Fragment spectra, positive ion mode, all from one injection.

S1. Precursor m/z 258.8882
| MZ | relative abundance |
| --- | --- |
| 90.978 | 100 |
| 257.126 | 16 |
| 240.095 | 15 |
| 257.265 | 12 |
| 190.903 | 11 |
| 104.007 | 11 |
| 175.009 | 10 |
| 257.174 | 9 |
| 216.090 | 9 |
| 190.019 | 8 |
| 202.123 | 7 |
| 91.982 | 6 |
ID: Probably not a sample metabolite as such: salt cluster ion, CH5O4Cl2Na3K+. This scan alone may not settle the call. It comes off at 14.3 min.

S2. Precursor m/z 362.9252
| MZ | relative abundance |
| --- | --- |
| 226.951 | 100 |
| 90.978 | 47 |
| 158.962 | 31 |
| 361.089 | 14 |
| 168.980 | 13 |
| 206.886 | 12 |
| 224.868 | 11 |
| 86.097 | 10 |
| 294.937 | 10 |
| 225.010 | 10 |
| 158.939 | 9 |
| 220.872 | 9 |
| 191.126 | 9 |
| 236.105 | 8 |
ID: Reads as inorganic or metal-containing ion. It comes off at 14.3 min.

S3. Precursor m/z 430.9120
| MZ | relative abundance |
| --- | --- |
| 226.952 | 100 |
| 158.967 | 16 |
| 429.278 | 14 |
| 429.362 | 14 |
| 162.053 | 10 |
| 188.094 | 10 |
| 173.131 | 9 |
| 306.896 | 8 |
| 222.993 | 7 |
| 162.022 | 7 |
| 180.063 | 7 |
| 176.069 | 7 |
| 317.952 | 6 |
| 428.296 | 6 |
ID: Reads as inorganic or metal-containing ion. This scan alone may not settle the call. It comes off at 14.4 min.

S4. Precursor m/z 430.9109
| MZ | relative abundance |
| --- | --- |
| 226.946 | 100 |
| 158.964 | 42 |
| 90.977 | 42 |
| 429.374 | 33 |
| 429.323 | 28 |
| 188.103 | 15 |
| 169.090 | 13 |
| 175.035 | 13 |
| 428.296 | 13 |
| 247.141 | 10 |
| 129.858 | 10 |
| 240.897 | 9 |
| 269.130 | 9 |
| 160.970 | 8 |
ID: Reads as inorganic or metal-containing ion. It comes off at 14.4 min.

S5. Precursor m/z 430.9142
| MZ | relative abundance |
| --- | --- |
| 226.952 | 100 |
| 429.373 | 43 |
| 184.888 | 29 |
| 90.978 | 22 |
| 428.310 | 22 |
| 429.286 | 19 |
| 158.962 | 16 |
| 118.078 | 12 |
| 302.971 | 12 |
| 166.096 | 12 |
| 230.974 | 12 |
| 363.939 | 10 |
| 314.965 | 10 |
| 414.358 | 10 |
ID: Reads as inorganic or metal-containing ion. This scan alone may not settle the call. It comes off at 14.4 min.

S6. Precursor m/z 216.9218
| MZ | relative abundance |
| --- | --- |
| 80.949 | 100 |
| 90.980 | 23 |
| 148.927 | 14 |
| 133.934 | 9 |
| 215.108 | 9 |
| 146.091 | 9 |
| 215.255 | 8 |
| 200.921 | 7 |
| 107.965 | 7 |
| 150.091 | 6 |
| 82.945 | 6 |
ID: Probably not a sample metabolite as such: salt cluster ion, C2H2O4ClNa4+. This scan alone may not settle the call. It comes off at 14.4 min.

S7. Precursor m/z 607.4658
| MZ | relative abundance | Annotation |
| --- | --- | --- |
| 607.472 | 100 | C38H64NaO4+ precursor |
| 325.210 | 48 | C20H30NaO2+ |
| 327.226 | 43 | C20H32NaO2+ |
| 326.214 | 9 |  |
| 605.386 | 7 |  |
| 604.480 | 5 |  |
| 605.533 | 5 |  |
| 352.336 | 4 |  |
| 176.023 | 4 |  |
| 282.267 | 4 |  |
| 254.283 | 3 |  |
| 164.916 | 3 |  |
| 204.962 | 3 |  |
| 262.255 | 3 |  |
ID: Ion formula probably C38H64NaO4+. It comes off at 14.5 min.

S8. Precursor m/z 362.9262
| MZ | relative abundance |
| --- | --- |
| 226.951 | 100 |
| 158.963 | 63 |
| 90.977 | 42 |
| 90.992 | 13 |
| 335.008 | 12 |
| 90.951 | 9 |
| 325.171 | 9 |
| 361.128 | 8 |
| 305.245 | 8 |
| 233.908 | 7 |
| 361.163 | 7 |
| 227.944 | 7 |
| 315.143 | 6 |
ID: Reads as inorganic or metal-containing ion. This scan alone may not settle the call. It comes off at 14.5 min.

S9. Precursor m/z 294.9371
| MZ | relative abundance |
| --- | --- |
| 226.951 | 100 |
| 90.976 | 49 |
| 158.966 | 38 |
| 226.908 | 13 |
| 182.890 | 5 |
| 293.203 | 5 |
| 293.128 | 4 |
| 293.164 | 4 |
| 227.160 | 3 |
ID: Reads as inorganic or metal-containing ion. It comes off at 14.5 min.

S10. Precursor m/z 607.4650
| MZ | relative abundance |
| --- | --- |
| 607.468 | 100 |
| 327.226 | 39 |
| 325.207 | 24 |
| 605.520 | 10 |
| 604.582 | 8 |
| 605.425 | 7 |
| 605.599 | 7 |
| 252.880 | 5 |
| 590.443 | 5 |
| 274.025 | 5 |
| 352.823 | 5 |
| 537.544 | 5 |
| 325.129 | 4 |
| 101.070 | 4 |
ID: Losses from the precursor: NH3 to 590.443. By mass alone: 101.070 C4H9N2O+. No confident formula. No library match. It comes off at 14.5 min.

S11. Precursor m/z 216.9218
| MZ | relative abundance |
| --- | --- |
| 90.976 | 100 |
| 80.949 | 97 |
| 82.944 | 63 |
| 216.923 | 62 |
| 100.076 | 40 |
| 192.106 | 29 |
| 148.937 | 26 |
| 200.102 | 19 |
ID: Reads as inorganic or metal-containing ion. It comes off at 14.5 min.

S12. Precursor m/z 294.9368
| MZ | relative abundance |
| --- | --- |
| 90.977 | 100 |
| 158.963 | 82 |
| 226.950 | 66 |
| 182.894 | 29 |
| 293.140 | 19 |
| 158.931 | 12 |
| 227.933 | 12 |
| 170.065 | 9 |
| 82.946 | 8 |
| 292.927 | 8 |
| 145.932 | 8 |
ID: Probably not a sample metabolite as such: salt cluster ion, C4O4F6Na3+. It comes off at 14.5 min.

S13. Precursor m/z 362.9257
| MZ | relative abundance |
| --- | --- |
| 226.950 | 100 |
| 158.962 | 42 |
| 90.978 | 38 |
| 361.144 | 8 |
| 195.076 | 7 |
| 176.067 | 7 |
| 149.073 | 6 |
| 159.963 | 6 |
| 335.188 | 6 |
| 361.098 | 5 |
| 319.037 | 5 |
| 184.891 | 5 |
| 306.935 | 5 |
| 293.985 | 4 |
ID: Reads as inorganic or metal-containing ion. This scan alone may not settle the call. It comes off at 14.5 min.

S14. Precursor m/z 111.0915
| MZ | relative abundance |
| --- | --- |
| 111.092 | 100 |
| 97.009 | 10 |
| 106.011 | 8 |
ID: Ion formula probably C6H11N2+. This scan alone may not settle the call. It comes off at 14.5 min.

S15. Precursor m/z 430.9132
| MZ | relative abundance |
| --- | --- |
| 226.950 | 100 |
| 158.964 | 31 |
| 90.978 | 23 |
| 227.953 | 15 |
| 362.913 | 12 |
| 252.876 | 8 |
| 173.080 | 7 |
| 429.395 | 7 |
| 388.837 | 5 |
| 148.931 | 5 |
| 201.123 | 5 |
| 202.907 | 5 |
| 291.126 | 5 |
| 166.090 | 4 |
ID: Reads as inorganic or metal-containing ion. It comes off at 14.5 min.

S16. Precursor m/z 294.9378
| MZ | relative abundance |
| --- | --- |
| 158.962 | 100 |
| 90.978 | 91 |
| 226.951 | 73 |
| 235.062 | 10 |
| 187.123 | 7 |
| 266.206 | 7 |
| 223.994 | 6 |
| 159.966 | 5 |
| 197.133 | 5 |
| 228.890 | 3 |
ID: Probably not a sample metabolite as such: salt cluster ion, C4O4F6Na3+. It comes off at 14.5 min.

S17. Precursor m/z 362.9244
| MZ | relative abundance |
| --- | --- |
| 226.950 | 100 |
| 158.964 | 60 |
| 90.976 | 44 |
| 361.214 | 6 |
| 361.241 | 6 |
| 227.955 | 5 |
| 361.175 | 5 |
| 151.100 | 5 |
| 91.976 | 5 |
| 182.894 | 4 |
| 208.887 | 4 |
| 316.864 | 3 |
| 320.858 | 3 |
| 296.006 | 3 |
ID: Reads as inorganic or metal-containing ion. It comes off at 14.5 min.

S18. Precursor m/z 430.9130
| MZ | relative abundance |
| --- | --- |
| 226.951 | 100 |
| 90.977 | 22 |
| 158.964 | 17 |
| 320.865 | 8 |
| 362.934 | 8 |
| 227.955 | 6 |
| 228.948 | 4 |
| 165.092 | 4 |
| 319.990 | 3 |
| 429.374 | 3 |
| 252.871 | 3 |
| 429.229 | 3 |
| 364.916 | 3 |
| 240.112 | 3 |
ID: Reads as inorganic or metal-containing ion. It comes off at 14.5 min.

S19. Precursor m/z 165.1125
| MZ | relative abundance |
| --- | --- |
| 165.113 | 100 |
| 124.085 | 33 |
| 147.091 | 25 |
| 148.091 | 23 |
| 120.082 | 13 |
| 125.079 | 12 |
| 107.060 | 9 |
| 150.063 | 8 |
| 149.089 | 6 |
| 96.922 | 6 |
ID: Ion formula probably C8H13N4+. This scan alone may not settle the call. It comes off at 14.6 min.

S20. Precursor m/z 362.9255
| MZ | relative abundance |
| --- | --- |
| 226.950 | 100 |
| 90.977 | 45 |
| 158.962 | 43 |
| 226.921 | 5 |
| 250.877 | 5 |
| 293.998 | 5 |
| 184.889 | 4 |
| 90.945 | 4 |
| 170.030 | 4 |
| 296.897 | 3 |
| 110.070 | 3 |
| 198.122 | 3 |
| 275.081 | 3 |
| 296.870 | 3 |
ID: Reads as inorganic or metal-containing ion. It comes off at 14.6 min.

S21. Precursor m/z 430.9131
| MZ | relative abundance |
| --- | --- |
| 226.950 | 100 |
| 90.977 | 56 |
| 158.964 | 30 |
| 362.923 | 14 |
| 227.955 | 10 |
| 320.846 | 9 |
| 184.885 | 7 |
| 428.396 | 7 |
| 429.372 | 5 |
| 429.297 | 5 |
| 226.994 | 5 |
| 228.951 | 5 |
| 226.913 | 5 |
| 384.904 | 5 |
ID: Reads as inorganic or metal-containing ion. It comes off at 14.6 min.

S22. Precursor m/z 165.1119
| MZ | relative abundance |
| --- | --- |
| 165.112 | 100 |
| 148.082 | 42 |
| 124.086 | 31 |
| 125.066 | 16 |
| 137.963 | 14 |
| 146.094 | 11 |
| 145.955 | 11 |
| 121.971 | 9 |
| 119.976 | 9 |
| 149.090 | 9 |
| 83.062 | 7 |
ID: Ion formula probably C8H13N4+. This scan alone may not settle the call. It comes off at 14.6 min.

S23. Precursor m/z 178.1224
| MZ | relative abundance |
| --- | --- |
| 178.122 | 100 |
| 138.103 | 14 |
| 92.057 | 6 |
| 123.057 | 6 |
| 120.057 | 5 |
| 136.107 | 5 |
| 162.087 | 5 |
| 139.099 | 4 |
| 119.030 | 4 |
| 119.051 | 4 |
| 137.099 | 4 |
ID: Composition C11H16NO+; not identified further. This scan alone may not settle the call. It comes off at 14.6 min.

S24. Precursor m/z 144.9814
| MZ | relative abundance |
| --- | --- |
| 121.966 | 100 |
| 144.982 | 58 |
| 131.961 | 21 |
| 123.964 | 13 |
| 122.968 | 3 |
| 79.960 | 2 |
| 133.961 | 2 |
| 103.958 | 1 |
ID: Reads as inorganic or metal-containing ion. It comes off at 14.6 min.

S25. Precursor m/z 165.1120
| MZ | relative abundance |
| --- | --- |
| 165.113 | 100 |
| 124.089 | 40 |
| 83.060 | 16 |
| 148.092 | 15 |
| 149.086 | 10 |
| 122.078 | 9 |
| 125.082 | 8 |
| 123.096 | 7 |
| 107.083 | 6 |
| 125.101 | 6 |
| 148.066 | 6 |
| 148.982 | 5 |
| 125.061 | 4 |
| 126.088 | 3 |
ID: Composition C8H13N4+; not identified further. This scan alone may not settle the call. It comes off at 14.6 min.

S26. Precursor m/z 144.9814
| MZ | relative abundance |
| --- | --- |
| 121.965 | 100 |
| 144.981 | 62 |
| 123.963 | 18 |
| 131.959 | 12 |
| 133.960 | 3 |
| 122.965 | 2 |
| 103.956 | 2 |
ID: Reads as inorganic or metal-containing ion. It comes off at 14.6 min.

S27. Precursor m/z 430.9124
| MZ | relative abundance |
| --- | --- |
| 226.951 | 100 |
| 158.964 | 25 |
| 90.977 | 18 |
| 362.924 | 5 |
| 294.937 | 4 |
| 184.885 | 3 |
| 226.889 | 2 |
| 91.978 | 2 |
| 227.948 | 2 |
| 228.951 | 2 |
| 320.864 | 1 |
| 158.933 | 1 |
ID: Reads as inorganic or metal-containing ion. It comes off at 14.6 min.

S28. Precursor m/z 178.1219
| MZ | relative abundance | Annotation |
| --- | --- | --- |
| 178.121 | 100 | C11H16NO+ precursor |
| 119.050 | 19 | C8H7O+ loss of C3H9N |
| 149.105 | 2 |  |
| 163.109 | 2 |  |
| 91.056 | 2 |  |
| 134.098 | 2 |  |
| 133.074 | 1 |  |
| 137.094 | 1 |  |
| 163.086 | 1 |  |
ID: Ion formula probably C11H16NO+. It comes off at 14.6 min.

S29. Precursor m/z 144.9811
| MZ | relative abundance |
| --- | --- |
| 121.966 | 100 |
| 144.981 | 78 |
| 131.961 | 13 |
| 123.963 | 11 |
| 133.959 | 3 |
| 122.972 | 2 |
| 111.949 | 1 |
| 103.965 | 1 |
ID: Reads as inorganic or metal-containing ion. It comes off at 14.6 min.

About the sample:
Sample origin: Mus musculus
Mass spectrometer: maXis
Preparation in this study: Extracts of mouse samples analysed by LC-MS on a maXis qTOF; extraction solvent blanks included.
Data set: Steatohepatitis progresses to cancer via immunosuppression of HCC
